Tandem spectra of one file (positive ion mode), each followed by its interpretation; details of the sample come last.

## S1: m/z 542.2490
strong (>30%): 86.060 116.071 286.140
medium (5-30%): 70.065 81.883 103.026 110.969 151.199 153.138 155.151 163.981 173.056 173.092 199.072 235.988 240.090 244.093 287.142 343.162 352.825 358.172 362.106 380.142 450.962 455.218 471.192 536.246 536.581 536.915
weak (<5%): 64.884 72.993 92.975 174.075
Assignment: Fragments with one fitting formula: 173.092 C7H13N2O3+, 173.056 C6H9N2O4+, 116.071 C5H10NO2+, 86.060 C4H8NO+, 70.065 C4H8N+. Commonly read as 70.065 (proline immonium), though other structures fit. Formula: undetermined. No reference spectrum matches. Collision energy 20.

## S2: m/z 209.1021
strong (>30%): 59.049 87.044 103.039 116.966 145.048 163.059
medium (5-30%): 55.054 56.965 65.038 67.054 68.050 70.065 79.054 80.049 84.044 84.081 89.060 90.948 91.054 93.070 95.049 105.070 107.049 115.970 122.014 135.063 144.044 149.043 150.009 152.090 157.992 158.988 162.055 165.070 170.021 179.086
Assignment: Fragments with one fitting formula: 103.039 C4H7O3+, 89.060 C4H9O2+, 87.044 C4H7O2+, 84.081 C5H10N+, 84.044 C4H6NO+, 80.049 C5H6N+, 70.065 C4H8N+, 68.050 C4H6N+, 59.049 C3H7O+, 55.054 C4H7+. Commonly read as 89.060 (polyethylene glycol unit), 84.081 (lysine or pipecolate immonium), 84.044 (glutamate or glutamine fragment), though other structures fit. Formula: undetermined. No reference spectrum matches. Collision energy 50.

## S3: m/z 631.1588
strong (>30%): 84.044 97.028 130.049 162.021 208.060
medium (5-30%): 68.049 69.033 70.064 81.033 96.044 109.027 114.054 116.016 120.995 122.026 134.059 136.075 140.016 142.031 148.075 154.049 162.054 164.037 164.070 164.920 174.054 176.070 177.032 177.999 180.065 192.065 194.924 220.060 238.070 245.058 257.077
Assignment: Formula: undetermined. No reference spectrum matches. Collision energy 50.

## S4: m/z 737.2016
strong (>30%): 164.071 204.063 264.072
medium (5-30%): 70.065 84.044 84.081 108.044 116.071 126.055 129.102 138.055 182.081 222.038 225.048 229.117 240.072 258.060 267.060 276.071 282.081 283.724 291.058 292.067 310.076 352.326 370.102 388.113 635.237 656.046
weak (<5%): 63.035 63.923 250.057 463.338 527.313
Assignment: Tentative composition C30H38N2NaO18+. A better scan would help confirm this. Collision energy 50.
Assigned peaks: m/z 70.065 C4H8N+; m/z 84.044 C4H6NO+; m/z 84.081 C5H10N+; m/z 108.044 C6H6NO+; m/z 116.071 C5H10NO2+; m/z 126.055 C6H8NO2+; m/z 129.102 C6H13N2O+; m/z 138.055 C7H8NO2+; m/z 164.071 C9H10NO2+; m/z 182.081 C9H12NO3+; m/z 204.063 C9H11NNaO3+; m/z 222.038 C8H9NNaO5+; m/z 225.048 C7H10N2NaO5+; m/z 229.117 C8H18N2NaO4+; m/z 240.072 C7H14NO8+; m/z 250.057 C8H12NO8+; m/z 264.072 C9H14NO8+; m/z 267.060 C9H12N2NaO6+; m/z 276.071 C10H14NO8+; m/z 291.058 C11H12N2NaO6+; m/z 292.067 C10H14NO9+; m/z 370.102 C15H18N2O9+•

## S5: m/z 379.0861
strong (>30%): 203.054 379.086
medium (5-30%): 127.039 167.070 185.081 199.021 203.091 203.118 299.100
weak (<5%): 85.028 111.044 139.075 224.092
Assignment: Mass differences fit C6H8O6 to 203.054. Fragments with one fitting formula: 127.039 C6H7O3+. Formula: undetermined. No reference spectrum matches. Collision energy 30.

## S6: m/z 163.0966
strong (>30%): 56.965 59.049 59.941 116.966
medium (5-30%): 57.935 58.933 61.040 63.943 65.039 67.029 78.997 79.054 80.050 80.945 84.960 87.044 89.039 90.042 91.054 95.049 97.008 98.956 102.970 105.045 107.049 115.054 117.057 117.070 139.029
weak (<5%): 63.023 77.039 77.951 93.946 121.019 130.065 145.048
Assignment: Tentative composition C7H15O4+. Some main peaks are unassigned, so the spectrum may be mixed. Collision energy 60.

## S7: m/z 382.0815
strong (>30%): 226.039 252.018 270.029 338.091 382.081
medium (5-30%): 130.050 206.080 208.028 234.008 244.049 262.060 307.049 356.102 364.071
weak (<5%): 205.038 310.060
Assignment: Mass differences fit H2O to 364.071, CO2 to 338.091. Fragments with one fitting formula: 130.050 C5H8NO3+. Formula: undetermined. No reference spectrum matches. Collision energy 25.

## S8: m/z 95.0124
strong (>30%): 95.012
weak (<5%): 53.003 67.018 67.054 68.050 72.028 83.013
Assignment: Mass differences fit CO to 67.018, C2H2O to 53.003. Fragments with one fitting formula: 67.018 C4H3O+. Formula: undetermined. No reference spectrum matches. Collision energy 15.

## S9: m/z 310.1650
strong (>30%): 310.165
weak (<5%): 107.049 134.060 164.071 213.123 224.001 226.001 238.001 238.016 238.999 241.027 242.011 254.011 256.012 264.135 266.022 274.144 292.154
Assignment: Tentative composition C16H24NO5+. Collision energy 20.

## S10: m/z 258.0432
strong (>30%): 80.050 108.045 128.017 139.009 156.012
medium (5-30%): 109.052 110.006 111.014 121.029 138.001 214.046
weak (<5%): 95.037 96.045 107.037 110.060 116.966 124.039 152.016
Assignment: Ion C10H12NO5S+, likely [M+H]+ of C10H11NO5S; structure open. Collision energy 60.
Assigned peaks: m/z 80.050 C5H6N+; m/z 96.045 C5H6NO+; m/z 108.045 C6H6NO+; m/z 109.052 C6H7NO+•; m/z 110.006 C5H4NS+; m/z 111.014 C5H5NS+•; m/z 121.029 C7H5O2+; m/z 124.039 C6H6NO2+; m/z 128.017 C5H6NOS+; m/z 138.001 C6H4NOS+; m/z 139.009 C6H5NOS+•; m/z 152.016 C7H6NOS+; m/z 156.012 C6H6NO2S+

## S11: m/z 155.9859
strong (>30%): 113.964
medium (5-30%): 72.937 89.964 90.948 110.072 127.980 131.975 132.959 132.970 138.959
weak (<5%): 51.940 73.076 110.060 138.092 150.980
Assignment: Reads as iron adduct ion (FeC3H6N3O+). Collision energy 20.

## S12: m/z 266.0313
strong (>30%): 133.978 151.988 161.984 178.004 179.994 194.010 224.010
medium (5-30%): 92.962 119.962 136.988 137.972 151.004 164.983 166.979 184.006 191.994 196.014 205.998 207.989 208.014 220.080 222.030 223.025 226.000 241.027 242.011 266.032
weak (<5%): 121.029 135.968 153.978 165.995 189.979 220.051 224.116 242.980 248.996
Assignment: Mass differences fit HNCO to 223.025, C5H7NO3 to 136.988. Formula: undetermined. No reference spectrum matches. Collision energy 20.

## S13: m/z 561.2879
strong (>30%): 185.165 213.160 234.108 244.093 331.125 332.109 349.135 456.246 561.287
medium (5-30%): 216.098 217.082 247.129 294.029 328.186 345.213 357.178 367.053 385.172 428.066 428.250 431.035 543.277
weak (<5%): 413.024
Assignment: Tentative composition C23H41N6O10+. Collision energy 20.
Assigned peaks: m/z 185.165 C10H21N2O+; m/z 213.160 C11H21N2O2+; m/z 216.098 C8H14N3O4+; m/z 217.082 C8H13N2O5+; m/z 234.108 C8H16N3O5+; m/z 244.093 C9H14N3O5+; m/z 247.129 C10H19N2O5+; m/z 328.186 C15H26N3O5+; m/z 331.125 C12H19N4O7+; m/z 332.109 C12H18N3O8+; m/z 345.213 C15H29N4O5+; m/z 349.135 C12H21N4O8+; m/z 357.178 C15H25N4O6+; m/z 385.172 C16H25N4O7+; m/z 456.246 C20H34N5O7+; m/z 543.277 C23H39N6O9+ (loss of H2O); m/z 561.287 precursor

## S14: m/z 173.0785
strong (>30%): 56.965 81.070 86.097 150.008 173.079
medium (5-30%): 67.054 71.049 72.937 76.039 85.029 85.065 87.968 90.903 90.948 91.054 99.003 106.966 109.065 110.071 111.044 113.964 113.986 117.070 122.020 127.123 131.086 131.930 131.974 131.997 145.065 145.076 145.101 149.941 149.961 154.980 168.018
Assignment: Fragments with one fitting formula: 110.071 C5H8N3+. Commonly read as 110.071 (histidine immonium), though other structures fit. Formula: undetermined. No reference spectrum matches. Collision energy 30.

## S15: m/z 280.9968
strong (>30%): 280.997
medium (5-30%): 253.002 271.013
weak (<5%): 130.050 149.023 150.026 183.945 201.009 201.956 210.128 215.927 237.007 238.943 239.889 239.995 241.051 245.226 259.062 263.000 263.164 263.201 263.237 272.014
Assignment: Reads as iron adduct ion (FeC8H9N4O4+). A better scan would help confirm this. Collision energy 10.

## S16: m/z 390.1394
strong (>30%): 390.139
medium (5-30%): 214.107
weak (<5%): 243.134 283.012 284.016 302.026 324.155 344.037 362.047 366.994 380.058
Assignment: Mass differences fit C6H8O6 to 214.107. Formula candidates: C16H24NO10+ 0.14. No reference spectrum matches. Collision energy 10.

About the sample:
Source given for the study: Homo sapiens
Project: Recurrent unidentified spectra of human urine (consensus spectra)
